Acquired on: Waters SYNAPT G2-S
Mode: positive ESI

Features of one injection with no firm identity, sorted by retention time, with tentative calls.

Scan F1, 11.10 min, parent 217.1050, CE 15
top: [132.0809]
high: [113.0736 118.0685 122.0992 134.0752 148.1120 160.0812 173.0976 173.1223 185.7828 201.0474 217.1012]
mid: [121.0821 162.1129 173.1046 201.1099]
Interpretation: Unassigned.

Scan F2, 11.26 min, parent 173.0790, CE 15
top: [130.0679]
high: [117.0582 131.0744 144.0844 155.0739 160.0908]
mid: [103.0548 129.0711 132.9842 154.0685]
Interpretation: No annotation.

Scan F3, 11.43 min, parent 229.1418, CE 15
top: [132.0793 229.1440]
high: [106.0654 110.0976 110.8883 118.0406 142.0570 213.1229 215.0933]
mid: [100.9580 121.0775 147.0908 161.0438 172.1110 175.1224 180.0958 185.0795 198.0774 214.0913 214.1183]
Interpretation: By mass alone: 110.0976 C7H12N+, 106.0654 C7H8N+.

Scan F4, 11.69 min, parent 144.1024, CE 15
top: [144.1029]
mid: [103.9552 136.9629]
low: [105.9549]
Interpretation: Ion formula probably C7H14NO2+. The spectrum may be mixed.

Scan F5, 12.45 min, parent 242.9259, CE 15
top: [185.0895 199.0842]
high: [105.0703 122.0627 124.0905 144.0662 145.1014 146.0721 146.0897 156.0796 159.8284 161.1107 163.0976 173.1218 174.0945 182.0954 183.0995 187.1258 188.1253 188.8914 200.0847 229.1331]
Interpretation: Not annotated.

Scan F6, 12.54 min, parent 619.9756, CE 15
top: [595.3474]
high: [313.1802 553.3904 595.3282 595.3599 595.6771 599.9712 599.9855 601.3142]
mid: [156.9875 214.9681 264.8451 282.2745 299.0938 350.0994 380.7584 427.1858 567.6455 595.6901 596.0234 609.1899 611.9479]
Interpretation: Precursor loses HF to 599.9712. The spectrum may be mixed.

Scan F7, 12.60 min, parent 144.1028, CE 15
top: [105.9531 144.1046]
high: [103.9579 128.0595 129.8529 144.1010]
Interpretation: The ion is C7H14NO2+. This scan alone may not settle the call. Some main peaks are unassigned, so the spectrum may be mixed. The spectrum may be mixed.

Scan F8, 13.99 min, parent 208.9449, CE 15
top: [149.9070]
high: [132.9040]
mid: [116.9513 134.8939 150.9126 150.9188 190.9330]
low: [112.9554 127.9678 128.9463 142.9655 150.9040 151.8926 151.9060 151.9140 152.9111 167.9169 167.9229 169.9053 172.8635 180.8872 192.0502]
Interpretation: Reads as inorganic or metal-containing ion. (p = 0.80)

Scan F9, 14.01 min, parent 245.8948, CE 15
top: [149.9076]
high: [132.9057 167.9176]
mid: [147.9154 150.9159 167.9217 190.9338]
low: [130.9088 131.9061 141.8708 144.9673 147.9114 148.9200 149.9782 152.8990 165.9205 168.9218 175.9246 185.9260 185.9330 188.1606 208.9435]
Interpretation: Reads as inorganic or metal-containing ion. (p = 0.80)

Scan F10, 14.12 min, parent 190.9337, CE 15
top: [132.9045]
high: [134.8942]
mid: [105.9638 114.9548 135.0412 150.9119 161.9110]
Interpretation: Reads as inorganic or metal-containing ion. This scan alone may not settle the call. (p = 0.78)

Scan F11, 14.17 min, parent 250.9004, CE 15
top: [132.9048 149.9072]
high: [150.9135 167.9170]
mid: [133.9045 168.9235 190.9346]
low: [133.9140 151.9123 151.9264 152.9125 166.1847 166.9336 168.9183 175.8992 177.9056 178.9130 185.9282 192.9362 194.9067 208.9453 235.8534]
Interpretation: Reads as inorganic or metal-containing ion. (p = 0.80)

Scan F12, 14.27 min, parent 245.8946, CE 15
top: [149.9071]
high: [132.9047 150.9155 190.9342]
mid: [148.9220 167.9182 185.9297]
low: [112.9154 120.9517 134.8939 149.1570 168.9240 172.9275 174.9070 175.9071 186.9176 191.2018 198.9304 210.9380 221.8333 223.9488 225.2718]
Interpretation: Reads as inorganic or metal-containing ion. (p = 0.80)

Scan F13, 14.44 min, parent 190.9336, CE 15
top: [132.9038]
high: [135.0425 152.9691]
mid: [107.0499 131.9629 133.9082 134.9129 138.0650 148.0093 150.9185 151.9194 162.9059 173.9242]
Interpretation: Reads as inorganic or metal-containing ion. This scan alone may not settle the call. (p = 0.78)

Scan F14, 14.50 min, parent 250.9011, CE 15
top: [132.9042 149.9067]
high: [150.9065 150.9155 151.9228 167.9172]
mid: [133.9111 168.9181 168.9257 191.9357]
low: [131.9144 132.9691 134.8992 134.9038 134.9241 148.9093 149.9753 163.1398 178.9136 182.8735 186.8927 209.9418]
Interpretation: Reads as inorganic or metal-containing ion. (p = 0.80)

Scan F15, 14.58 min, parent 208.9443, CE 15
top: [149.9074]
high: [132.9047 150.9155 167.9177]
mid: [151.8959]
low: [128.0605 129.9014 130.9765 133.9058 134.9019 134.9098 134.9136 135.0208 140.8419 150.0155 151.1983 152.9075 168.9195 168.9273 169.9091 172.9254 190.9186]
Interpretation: Reads as inorganic or metal-containing ion. (p = 0.80)

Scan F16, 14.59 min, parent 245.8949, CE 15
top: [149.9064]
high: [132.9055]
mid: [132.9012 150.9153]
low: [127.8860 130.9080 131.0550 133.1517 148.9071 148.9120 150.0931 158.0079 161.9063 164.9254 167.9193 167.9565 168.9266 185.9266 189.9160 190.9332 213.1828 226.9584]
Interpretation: Reads as inorganic or metal-containing ion. This scan alone may not settle the call. (p = 0.78)

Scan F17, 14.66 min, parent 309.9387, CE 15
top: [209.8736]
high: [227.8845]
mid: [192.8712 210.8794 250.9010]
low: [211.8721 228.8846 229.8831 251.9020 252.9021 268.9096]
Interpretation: Reads as inorganic or metal-containing ion. (p = 0.80)

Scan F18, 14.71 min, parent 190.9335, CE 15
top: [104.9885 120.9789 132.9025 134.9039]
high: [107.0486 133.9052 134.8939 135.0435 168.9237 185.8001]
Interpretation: Reads as inorganic or metal-containing ion. This scan alone may not settle the call. (p = 0.78)

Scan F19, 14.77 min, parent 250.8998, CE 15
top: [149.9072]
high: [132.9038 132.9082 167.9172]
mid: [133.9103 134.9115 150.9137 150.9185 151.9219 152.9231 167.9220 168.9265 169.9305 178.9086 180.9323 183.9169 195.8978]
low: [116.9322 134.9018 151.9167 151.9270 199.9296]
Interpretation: Reads as inorganic or metal-containing ion. This scan alone may not settle the call. (p = 0.78)

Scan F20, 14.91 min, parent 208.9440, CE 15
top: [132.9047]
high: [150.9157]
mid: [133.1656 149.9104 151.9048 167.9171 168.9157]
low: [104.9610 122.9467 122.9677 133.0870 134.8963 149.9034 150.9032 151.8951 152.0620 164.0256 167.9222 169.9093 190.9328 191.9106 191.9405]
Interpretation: Reads as inorganic or metal-containing ion. This scan alone may not settle the call. (p = 0.78)
